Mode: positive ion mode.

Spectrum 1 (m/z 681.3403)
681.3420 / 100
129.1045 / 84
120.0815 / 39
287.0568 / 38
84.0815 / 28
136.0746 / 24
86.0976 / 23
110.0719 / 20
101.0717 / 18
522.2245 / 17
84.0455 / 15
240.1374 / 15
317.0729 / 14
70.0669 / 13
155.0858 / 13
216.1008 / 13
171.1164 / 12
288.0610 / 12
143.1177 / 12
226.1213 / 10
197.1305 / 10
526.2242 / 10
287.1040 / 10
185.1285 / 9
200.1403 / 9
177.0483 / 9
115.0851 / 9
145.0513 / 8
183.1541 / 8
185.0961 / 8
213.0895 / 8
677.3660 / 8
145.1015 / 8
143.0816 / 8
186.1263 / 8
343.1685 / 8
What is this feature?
Low-mass fragments fit 129.1045 C6H13N2O+, 101.0717 C4H9N2O+, 86.0976 C5H12N+, 84.0815 C5H10N+, 84.0455 C4H6NO+, 70.0669 C4H8N+. Possible markers: 86.0976 (leucine or isoleucine immonium), 84.0815 (lysine or pipecolate immonium), 84.0455 (glutamate or glutamine fragment). Formula: undetermined. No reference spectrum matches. RT 251 s.

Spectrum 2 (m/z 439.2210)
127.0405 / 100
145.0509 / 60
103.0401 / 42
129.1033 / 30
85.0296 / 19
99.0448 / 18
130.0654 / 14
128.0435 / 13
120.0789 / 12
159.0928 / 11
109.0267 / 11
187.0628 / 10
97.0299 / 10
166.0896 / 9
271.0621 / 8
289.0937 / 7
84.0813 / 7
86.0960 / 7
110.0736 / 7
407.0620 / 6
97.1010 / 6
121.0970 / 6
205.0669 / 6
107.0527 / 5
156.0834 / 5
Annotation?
Low-mass fragments fit 97.1010 C7H13+, 86.0960 C5H12N+, 85.0296 C4H5O2+, 84.0813 C5H10N+. Formula: undetermined. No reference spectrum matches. RT 233 s.

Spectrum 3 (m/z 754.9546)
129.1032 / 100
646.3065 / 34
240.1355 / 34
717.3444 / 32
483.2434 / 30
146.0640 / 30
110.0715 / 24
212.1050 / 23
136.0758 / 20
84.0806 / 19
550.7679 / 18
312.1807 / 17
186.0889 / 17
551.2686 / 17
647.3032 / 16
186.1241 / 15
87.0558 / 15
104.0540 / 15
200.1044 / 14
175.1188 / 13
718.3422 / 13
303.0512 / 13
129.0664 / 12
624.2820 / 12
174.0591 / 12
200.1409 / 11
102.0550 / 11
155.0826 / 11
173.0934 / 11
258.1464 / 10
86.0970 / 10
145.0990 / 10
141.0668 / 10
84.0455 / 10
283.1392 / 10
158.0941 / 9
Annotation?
Low-mass fragments fit 102.0550 C4H8NO2+, 87.0558 C3H7N2O+, 86.0970 C5H12N+, 84.0806 C5H10N+, 84.0455 C4H6NO+. Possible markers: 84.0806 (lysine or pipecolate immonium). Formula: undetermined. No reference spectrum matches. RT 226 s.

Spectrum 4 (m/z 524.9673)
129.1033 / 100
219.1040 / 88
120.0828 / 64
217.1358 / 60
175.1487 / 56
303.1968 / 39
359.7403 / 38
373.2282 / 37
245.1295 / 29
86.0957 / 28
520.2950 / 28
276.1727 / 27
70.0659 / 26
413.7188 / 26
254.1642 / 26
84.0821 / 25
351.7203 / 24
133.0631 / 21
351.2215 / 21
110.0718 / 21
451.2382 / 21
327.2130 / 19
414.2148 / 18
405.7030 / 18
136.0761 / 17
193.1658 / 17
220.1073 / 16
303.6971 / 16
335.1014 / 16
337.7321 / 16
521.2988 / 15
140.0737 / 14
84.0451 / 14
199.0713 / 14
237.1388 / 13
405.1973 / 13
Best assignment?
Low-mass fragments fit 86.0957 C5H12N+, 84.0821 C5H10N+, 84.0451 C4H6NO+, 70.0659 C4H8N+. Possible markers: 86.0957 (leucine or isoleucine immonium), 84.0821 (lysine or pipecolate immonium), 70.0659 (proline immonium). Formula: undetermined. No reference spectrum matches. RT 235 s.

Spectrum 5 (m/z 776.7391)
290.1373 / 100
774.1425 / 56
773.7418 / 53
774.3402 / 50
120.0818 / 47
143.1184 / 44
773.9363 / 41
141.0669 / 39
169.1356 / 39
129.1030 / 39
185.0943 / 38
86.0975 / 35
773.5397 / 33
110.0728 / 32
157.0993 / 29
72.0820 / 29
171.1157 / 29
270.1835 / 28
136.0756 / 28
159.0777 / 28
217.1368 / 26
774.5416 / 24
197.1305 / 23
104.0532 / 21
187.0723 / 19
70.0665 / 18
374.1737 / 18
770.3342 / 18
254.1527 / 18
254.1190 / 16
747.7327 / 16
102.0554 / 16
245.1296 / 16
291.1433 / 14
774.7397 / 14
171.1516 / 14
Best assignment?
Low-mass fragments fit 171.1516 C9H19N2O+, 102.0554 C4H8NO2+, 86.0975 C5H12N+, 72.0820 C4H10N+, 70.0665 C4H8N+. Possible markers: 86.0975 (leucine or isoleucine immonium), 70.0665 (proline immonium). Formula: undetermined. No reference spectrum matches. RT 259 s.

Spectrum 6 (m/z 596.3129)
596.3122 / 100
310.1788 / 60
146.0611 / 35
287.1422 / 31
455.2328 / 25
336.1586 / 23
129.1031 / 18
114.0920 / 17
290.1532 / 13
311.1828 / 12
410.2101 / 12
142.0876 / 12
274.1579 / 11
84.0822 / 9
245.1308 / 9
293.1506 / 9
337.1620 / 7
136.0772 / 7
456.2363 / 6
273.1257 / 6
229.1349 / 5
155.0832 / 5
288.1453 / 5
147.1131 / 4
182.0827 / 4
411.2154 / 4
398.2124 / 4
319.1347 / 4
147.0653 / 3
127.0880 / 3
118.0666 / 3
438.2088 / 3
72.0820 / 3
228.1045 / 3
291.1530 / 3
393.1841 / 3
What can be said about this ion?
C31H42N5O7+; most likely C31H41N5O7 as [M+H]+. No structure assigned. A better scan would help confirm this. RT 252 s.
Annotated peaks: 72.0820 C4H10N+ | 84.0822 C5H10N+ | 114.0920 C6H12NO+ | 118.0666 C8H8N+ | 127.0880 C6H11N2O+ | 129.1031 C6H13N2O+ | 136.0772 C8H10NO+ | 142.0876 C7H12NO2+ | 146.0611 C9H8NO+ | 147.1131 C6H15N2O2+ | 155.0832 C7H11N2O2+ | 182.0827 C9H12NO3+ | 228.1045 C14H14NO2+ | 229.1349 C14H17N2O+ | 293.1506 C15H21N2O4+ | 319.1347 C21H19O3+ | 596.3122 C31H42N5O7+ (precursor)
Possible structures for C31H41N5O7 [M+H]+ (probability): CC(C)C(NC(=O)C(N)Cc1ccccc1)C(=O)NC(CO)C(=O)N1CCCC1C(=O)NC(Cc1ccccc1)C(=O)O (in silico) (15%) | other (85%)

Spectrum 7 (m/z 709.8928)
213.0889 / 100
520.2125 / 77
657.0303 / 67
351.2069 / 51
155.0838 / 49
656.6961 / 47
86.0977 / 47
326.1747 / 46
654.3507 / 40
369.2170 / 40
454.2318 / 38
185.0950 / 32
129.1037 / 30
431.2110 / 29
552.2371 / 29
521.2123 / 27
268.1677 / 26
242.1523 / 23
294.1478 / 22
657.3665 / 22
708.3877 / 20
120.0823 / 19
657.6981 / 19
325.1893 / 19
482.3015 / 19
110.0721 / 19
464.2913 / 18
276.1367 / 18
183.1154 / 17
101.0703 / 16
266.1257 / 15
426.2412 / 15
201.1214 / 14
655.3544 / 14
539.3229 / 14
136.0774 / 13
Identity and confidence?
Low-mass fragments fit 101.0703 C4H9N2O+, 86.0977 C5H12N+. Possible markers: 86.0977 (leucine or isoleucine immonium). Formula: undetermined. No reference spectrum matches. RT 260 s.

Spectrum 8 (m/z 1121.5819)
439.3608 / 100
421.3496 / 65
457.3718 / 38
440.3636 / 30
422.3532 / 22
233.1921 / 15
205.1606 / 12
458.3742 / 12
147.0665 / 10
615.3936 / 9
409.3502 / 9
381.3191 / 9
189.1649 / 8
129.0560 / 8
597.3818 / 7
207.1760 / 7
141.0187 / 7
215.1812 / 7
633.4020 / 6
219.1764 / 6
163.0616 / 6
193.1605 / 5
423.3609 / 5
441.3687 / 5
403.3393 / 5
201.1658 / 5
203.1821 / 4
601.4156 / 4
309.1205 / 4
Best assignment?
Tentatively CC1OC(OC2C(OC3C(OC4CCC5(C)C(CCC6(C)C5CC=C5C7CC(C)(C)C(O)C(OC8OC(CO)C(O)C(O)C8O)C7(C)CCC56C)C4(C)CO)OC(C(=O)O)C(O)C3O)OC(CO)C(O)C2O)C(O)C(O)C1O or a related isomer (C54H88O24, [M+H]+). Class: Prenol lipids. RT 265 s.
Annotated peaks: 129.0560 C6H9O3+ | 141.0187 C6H5O4+ | 147.0665 C6H11O4+ | 163.0616 C6H11O5+ | 189.1649 C14H21+ | 193.1605 C13H21O+ | 201.1658 C15H21+ | 203.1821 C15H23+ | 205.1606 C14H21O+ | 207.1760 C14H23O+ | 215.1812 C16H23+ | 219.1764 C15H23O+ | 233.1921 C16H25O+ | 309.1205 C12H21O9+ | 381.3191 C27H41O+ | 409.3502 C29H45O+ | 423.3609 C30H47O+ | 439.3608 C30H47O2+ | 457.3718 C30H49O3+

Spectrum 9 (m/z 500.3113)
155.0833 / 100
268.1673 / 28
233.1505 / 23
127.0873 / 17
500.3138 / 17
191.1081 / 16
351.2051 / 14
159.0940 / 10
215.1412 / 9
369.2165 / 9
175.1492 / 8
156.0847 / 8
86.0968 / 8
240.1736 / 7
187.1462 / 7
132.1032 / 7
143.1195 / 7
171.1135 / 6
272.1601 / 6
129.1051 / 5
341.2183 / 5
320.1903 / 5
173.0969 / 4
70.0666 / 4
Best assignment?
Best ion formula, uncertain: C23H42N5O7+. RT 232 s.
Annotated peaks: 70.0666 C4H8N+ | 86.0968 C5H12N+ | 127.0873 C6H11N2O+ | 132.1032 C6H14NO2+ | 143.1195 C7H15N2O+ | 155.0833 C7H11N2O2+ | 159.0940 C10H11N2+ | 171.1135 C8H15N2O2+ | 173.0969 C12H13O+ | 175.1492 C13H19+ | 187.1462 C9H19N2O2+ | 191.1081 C12H15O2+ | 215.1412 C10H19N2O3+ | 233.1505 C10H21N2O4+ | 268.1673 C13H22N3O3+ | 341.2183 C16H29N4O4+ | 500.3138 C23H42N5O7+ (precursor)
Possible structures for C23H41N5O7 [M+H]+ (probability): CCC(C)C(NC(=O)C(NC(=O)C(CC(C)C)NC(=O)CNC(=O)C1CCCN1)C(C)O)C(=O)O (in silico) (12%) | other (88%)

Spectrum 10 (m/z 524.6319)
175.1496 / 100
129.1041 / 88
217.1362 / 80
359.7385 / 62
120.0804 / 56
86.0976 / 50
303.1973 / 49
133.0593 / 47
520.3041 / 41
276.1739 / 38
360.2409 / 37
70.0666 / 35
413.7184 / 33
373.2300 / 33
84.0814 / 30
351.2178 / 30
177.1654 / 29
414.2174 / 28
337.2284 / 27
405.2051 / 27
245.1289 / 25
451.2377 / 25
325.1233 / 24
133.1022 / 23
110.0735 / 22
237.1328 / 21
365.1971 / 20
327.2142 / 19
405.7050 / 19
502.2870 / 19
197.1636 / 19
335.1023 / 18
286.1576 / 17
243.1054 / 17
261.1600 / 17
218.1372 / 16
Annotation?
Low-mass fragments fit 133.1022 C10H13+, 86.0976 C5H12N+, 84.0814 C5H10N+, 70.0666 C4H8N+. Possible markers: 86.0976 (leucine or isoleucine immonium), 84.0814 (lysine or pipecolate immonium), 70.0666 (proline immonium). Formula: undetermined. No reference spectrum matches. RT 234 s.

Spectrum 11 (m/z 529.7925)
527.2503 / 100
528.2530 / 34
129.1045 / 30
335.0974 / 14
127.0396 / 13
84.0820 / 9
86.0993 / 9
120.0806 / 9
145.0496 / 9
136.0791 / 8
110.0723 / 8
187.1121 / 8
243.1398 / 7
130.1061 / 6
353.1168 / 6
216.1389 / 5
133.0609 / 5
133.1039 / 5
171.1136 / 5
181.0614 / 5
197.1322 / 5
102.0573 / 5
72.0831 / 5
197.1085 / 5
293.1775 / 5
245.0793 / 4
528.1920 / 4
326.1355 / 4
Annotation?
Low-mass fragments fit 129.1045 C6H13N2O+, 84.0820 C5H10N+. Formula: undetermined. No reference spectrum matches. RT 235 s.

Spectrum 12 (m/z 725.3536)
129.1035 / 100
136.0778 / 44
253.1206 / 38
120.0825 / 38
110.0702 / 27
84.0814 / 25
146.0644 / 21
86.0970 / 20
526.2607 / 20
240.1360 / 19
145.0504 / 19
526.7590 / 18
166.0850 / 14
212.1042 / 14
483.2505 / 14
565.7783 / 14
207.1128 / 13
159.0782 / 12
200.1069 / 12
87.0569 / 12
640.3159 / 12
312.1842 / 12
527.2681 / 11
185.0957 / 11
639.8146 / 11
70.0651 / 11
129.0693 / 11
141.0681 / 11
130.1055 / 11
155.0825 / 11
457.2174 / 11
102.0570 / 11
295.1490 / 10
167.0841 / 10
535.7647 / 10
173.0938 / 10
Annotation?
Low-mass fragments fit 102.0570 C4H8NO2+, 87.0569 C3H7N2O+, 86.0970 C5H12N+, 84.0814 C5H10N+, 70.0651 C4H8N+. Possible markers: 86.0970 (leucine or isoleucine immonium), 84.0814 (lysine or pipecolate immonium). Formula: undetermined. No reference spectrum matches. RT 238 s.

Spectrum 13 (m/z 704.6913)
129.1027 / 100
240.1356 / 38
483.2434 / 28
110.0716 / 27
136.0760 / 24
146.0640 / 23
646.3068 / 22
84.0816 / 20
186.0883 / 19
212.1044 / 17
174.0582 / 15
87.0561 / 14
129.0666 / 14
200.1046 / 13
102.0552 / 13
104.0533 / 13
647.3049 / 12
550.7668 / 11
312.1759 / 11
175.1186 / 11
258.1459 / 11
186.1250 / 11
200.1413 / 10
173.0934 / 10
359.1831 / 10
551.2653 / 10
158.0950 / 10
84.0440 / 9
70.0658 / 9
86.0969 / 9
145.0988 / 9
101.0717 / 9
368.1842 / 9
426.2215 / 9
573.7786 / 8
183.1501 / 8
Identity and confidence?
Low-mass fragments fit 102.0552 C4H8NO2+, 101.0717 C4H9N2O+, 87.0561 C3H7N2O+, 86.0969 C5H12N+, 84.0816 C5H10N+, 70.0658 C4H8N+. Possible markers: 84.0816 (lysine or pipecolate immonium). Formula: undetermined. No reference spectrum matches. RT 226 s.

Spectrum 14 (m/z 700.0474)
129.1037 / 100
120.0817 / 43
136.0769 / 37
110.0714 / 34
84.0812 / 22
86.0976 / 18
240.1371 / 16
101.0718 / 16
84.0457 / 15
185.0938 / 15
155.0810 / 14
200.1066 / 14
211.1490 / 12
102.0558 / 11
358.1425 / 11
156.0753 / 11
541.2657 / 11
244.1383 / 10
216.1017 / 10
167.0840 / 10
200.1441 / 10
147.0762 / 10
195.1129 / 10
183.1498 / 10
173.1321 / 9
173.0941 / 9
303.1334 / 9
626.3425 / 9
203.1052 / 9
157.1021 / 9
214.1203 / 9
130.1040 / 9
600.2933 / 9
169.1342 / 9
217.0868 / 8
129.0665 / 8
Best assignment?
Low-mass fragments fit 120.0817 C8H10N+, 102.0558 C4H8NO2+, 101.0718 C4H9N2O+, 86.0976 C5H12N+, 84.0812 C5H10N+, 84.0457 C4H6NO+. Possible markers: 120.0817 (phenylalanine immonium), 86.0976 (leucine or isoleucine immonium), 84.0812 (lysine or pipecolate immonium). Formula: undetermined. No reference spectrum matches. RT 249 s.

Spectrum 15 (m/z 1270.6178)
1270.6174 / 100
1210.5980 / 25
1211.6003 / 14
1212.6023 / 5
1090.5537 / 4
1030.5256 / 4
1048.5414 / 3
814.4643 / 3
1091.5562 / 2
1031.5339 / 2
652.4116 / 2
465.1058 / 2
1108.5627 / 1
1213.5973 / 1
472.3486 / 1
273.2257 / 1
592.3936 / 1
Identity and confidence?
C58H96NO29+; most likely C58H95NO29 as [M+H]+. No structure assigned. Class: Steroids and steroid derivatives. RT 243 s.
Annotated peaks: 472.3486 C29H46NO4+ | 1031.5339 C47H83O24+ | 1210.5980 C56H92NO27+ loss of C2H4O2 | 1211.6003 C57H95O27+ loss of CHNO2 | 1213.5973 C56H93O28+ loss of C2H3NO | 1270.6174 C58H96NO29+ (precursor)
Possible structures for C58H95NO29 [M+H]+ (probability): Esculeoside A, CC(=O)OC1CC(COC2OC(CO)C(O)C(O)C2O)CNC12OC1CC3C4CCC5CC(OC6OC(CO)C(OC7OC(CO)C(O)C(OC8OCC(O)C(O)C8O)C7OC7OC(CO)C(O)C(O)C7O)C(O)C6O)CCC5(C)C4CCC3(C)C1C2C (47%) | CC(=O)OC1C(OC2OC(CO)C(O)C(O)C2O)C(C)CNC12OC1CC3C4CCC5CC(OC6OC(CO)C(OC7OC(CO)C(O)C(OC8OCC(O)C(O)C8O)C7OC7OC(CO)C(O)C(O)C7O)C(O)C6O)CCC5(C)C4CCC3(C)C1C2C (9%) | CC(=O)OC1CC(COC2OC(CO)C(O)C(O)C2O)CNC12OC1CC3C4CCC5CC(OC6OC(CO)C(OC7OC(CO)C(OC8OCC(O)C(O)C8O)C(O)C7OC7OC(CO)C(O)C(O)C7O)C(O)C6O)CCC5(C)C4CCC3(C)C1C2C (9%) | CC(=O)OC1CC(COC2OC(CO)C(O)C(O)C2O)CNC12OC1CC3C4CCC5CC(OC6OC(CO)C(OC7OC(CO)C(O)C(O)C7OC7OC(CO)C(O)C(OC8OCC(O)C(O)C8O)C7O)C(O)C6O)CCC5(C)C4CCC3(C)C1C2C (6%) | other (29%)

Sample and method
Source given for the study: food metagenome
Acquired on: maXis
Study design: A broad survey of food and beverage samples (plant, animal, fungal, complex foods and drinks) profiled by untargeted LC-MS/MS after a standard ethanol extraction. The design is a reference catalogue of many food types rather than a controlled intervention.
Material: Lentils_dry_cooked_NS_as_to_fat_added_in_cooking
Extract: ethanol-water (19:1)
Setting: solid material, frozen
Method: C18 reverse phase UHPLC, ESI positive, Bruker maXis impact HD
Food category: food_source_plant
Study: GFOP - Food - Beverage - Data set 1
Repository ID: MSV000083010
